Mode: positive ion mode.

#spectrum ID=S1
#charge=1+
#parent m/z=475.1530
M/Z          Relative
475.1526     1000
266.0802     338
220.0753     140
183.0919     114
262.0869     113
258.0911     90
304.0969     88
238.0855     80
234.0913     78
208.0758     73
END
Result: Ion formula probably C23H27N2O7S+. This ion alone may not settle the call. Elutes at 146 s.

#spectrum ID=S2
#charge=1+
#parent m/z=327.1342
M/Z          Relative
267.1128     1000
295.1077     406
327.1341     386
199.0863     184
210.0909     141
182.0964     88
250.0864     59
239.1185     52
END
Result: C18H19N2O4+; most likely C18H18N2O4 as [M+H]+. No structure assigned. Elutes at 140 s.

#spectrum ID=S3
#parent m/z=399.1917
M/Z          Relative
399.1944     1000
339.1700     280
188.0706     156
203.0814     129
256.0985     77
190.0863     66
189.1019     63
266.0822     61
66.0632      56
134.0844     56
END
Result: Losses from the precursor: C2H4O2 to 339.1700. Elutes at 146 s.

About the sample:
Instrument: LTQ Orbitrap
Material: pure plant-isolated natural compound
Run type: standard
Method: positive mode, LTQ Orbitrap
Dataset: MSMS-Chooser-[PF017811-01]
Repository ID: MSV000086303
